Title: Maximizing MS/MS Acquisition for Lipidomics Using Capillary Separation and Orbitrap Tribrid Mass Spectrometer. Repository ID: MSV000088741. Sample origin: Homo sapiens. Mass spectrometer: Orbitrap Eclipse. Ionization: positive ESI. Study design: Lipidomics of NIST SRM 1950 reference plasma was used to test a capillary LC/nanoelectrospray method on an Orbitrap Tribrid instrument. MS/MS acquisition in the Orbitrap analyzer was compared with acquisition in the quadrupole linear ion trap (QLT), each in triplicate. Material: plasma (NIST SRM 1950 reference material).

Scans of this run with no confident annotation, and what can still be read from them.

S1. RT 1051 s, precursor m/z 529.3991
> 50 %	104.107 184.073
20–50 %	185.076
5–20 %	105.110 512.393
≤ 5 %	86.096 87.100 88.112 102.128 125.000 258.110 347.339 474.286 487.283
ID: Tentative formulas, best first: C25H58N2O7P+ (score 0.08, explains 79%). Small ions: 104.107 C5H14NO+. Commonly read as 104.107 (choline), though other structures fit.

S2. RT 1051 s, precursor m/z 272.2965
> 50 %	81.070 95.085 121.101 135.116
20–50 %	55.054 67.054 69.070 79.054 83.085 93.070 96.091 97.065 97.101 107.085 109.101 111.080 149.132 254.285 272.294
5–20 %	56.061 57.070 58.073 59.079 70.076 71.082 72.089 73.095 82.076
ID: Losses from the precursor: H2O to 254.285. Small ions: 69.070 C5H9+, 67.054 C5H7+, 57.070 C4H9+, 55.054 C4H7+.

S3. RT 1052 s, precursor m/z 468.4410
> 50 %	368.352 [C23H46NO2+] 468.441 [C29H58NO3+ precursor]
20–50 %	311.294 [C20H39O2+] 328.321 [C20H42NO2+]
5–20 %	62.060 [C2H8NO+] 102.091 [C5H12NO+] 123.117 [C9H15+]
≤ 5 %	81.070 83.085 84.081 85.065 128.107 184.169 394.367 412.378
ID: [M+H]+ of C29H57NO3; probably CCCCCCCCCCCCCCCCCC(=O)OCCN1C(C)(C)CC(O)CC1(C)C or a near isomer. Confidence 0.71.
Possible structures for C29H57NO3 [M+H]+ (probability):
- CCCCCCCCCCCCCCCCCC(=O)OCCN1C(C)(C)CC(O)CC1(C)C (71%)
- other (29%)

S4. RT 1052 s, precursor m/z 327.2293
> 50 %	98.984
5–20 %	57.070 [C4H9+] 67.054 [C5H7+] 69.070 [C5H9+] 83.085 [C6H11+] 95.049 [C6H7O+] 95.085 [C7H11+] 109.101 [C8H13+] 153.070 171.081 174.992 233.036 251.046 327.227 [C20H32NaO2+ precursor]
≤ 5 %	55.054 [C4H7+] 71.086 [C5H11+] 81.070 [C6H9+] 85.890 89.059 95.954 97.100 173.095 [C12H13O+]
ID: Best ion formula, uncertain: C20H32NaO2+. This ion alone may not settle the call. Confidence 0.69.

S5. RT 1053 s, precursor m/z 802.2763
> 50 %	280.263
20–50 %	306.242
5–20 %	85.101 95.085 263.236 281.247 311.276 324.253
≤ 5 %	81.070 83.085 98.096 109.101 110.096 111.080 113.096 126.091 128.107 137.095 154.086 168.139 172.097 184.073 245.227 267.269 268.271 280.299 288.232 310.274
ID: Small ions: 95.085 C7H11+, 85.101 C6H13+.

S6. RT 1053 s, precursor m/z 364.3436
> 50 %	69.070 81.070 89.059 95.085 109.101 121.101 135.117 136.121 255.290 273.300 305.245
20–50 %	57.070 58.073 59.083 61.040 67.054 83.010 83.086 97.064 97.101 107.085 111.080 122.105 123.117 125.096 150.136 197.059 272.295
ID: Small ions: 135.117 C10H15+, 125.096 C8H13O+, 123.117 C9H15+, 121.101 C9H13+, 111.080 C7H11O+, 109.101 C8H13+, 107.085 C8H11+, 97.101 C7H13+, 97.064 C6H9O+, 95.085 C7H11+, 89.059 C4H9O2+, 83.086 C6H11+, 81.070 C6H9+, 69.070 C5H9+, 67.054 C5H7+, 57.070 C4H9+. Commonly read as 89.059 (polyethylene glycol unit), though other structures fit.

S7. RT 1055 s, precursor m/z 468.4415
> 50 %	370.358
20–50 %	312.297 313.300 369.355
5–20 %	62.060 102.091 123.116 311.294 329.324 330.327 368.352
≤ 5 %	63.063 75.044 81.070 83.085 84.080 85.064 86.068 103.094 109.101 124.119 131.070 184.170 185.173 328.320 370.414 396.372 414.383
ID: Best ion formula, uncertain: C29H58NO3+.

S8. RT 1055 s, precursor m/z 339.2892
> 50 %	284.172
20–50 %	57.070 [C4H9+] 69.069 [C5H9+] 81.069 [C6H9+] 83.085 [C6H11+] 102.091 283.168
5–20 %	55.054 [C4H7+] 57.033 [C3H5O+] 67.054 [C5H7+] 70.073 71.085 [C5H11+] 84.088 85.101 [C6H13+] 95.085 [C7H11+] 96.089 97.101 [C7H13+] 98.104 109.101 [C8H13+] 121.100 [C9H13+] 122.104 123.117 [C9H15+] 135.116 [C10H15+] 136.120 147.116 [C11H15+] 148.119 176.115 283.262 [C18H35O2+]
ID: Composition C21H39O3+; not identified further. Class: Glycerolipids. Possibly formed in the source. Confidence 1.00.

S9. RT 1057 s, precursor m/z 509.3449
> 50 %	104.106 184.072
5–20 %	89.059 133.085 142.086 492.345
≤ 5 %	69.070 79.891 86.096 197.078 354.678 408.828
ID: Small ions: 142.086 C7H12NO2+, 133.085 C6H13O3+, 104.106 C5H14NO+, 89.059 C4H9O2+. Commonly read as 104.106 (choline), though other structures fit.

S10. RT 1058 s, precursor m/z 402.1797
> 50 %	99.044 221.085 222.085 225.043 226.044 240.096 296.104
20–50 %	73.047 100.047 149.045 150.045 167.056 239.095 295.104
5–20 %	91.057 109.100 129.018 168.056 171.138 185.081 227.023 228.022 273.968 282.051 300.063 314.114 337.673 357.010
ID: Small ions: 171.138 C10H19O2+, 168.056 C10H6N3+, 167.056 C6H7N4O2+, 129.018 C5H5O4+, 109.100 C8H13+, 99.044 C5H7O2+.

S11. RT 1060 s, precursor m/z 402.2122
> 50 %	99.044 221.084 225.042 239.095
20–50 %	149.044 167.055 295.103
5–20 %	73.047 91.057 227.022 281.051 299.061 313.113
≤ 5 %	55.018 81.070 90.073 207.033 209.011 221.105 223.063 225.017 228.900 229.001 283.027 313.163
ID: Likely siloxane background ion. Confidence 0.95.

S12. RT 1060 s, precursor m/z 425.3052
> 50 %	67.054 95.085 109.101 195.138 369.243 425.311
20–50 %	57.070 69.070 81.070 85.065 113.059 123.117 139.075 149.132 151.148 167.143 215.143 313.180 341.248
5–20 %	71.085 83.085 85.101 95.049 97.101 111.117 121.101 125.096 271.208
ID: Tentative formulas, best first: C28H41O3+ (score 0.90, explains 89%). Assuming C28H41O3+: fragment formulas: 313.180 C20H25O3+, 215.143 C15H19O+, 195.138 C12H19O2+, 167.143 C11H19O+, 151.148 C11H19+, 149.132 C11H17+, 139.075 C8H11O2+, 125.096 C8H13O+, 123.117 C9H15+, 121.101 C9H13+, 113.059 C6H9O2+, 111.117 C8H15+, 109.101 C8H13+, 97.101 C7H13+, 95.085 C7H11+, 95.049 C6H7O+, 85.101 C6H13+, 85.065 C5H9O+, 83.085 C6H11+, 81.070 C6H9+, 71.085 C5H11+, 69.070 C5H9+, 67.054 C5H7+, 57.070 C4H9+.

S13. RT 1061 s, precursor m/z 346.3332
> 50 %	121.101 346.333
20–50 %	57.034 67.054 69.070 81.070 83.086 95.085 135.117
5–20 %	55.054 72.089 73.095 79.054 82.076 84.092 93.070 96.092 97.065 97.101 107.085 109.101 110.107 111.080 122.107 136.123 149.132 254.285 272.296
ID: Small ions: 135.117 C10H15+, 121.101 C9H13+, 111.080 C7H11O+, 109.101 C8H13+, 107.085 C8H11+, 97.101 C7H13+, 97.065 C6H9O+, 95.085 C7H11+, 93.070 C7H9+, 83.086 C6H11+, 81.070 C6H9+, 79.054 C6H7+, 69.070 C5H9+, 67.054 C5H7+, 57.034 C3H5O+, 55.054 C4H7+.

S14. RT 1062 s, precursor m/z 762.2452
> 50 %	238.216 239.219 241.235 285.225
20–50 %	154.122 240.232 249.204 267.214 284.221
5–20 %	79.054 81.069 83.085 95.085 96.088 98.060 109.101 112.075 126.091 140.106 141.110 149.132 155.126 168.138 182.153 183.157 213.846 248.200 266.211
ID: Small ions: 168.138 C10H18NO+, 154.122 C9H16NO+, 149.132 C11H17+, 140.106 C8H14NO+, 126.091 C7H12NO+, 112.075 C6H10NO+, 109.101 C8H13+, 98.060 C5H8NO+, 95.085 C7H11+, 83.085 C6H11+, 81.069 C6H9+, 79.054 C6H7+.

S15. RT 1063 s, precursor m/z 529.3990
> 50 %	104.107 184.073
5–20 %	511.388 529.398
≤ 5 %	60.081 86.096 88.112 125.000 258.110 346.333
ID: Tentative formulas, best first: C25H58N2O7P+ (score 0.10, explains 92%). Small ions: 104.107 C5H14NO+. Commonly read as 104.107 (choline), though other structures fit.

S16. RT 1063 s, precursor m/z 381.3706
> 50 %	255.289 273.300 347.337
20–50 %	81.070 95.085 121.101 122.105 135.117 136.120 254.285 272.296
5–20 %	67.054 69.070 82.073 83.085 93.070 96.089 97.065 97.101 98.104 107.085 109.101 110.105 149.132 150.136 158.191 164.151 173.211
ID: Small ions: 149.132 C11H17+, 135.117 C10H15+, 121.101 C9H13+, 109.101 C8H13+, 107.085 C8H11+, 97.101 C7H13+, 97.065 C6H9O+, 95.085 C7H11+, 93.070 C7H9+, 83.085 C6H11+, 81.070 C6H9+, 69.070 C5H9+, 67.054 C5H7+.

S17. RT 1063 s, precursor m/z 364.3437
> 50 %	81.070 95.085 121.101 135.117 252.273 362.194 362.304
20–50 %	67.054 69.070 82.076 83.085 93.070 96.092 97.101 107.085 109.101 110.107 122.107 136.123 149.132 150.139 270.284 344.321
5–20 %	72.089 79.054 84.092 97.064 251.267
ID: Small ions: 149.132 C11H17+, 135.117 C10H15+, 121.101 C9H13+, 109.101 C8H13+, 107.085 C8H11+, 97.101 C7H13+, 97.064 C6H9O+, 95.085 C7H11+, 93.070 C7H9+, 83.085 C6H11+, 81.070 C6H9+, 79.054 C6H7+, 69.070 C5H9+, 67.054 C5H7+.

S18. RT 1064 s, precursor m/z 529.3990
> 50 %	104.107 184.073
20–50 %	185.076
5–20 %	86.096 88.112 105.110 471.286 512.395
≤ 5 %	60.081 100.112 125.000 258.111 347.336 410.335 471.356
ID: Tentative formulas, best first: C25H58N2O7P+ (score 0.08, explains 77%). Small ions: 104.107 C5H14NO+, 88.112 C5H14N+, 86.096 C5H12N+. Commonly read as 104.107 (choline), though other structures fit.

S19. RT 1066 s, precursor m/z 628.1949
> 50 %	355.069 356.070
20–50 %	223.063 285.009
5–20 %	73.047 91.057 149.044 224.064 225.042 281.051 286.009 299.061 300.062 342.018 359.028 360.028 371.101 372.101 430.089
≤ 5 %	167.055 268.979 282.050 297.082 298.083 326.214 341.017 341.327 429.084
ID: Likely siloxane background ion. Confidence 0.95.
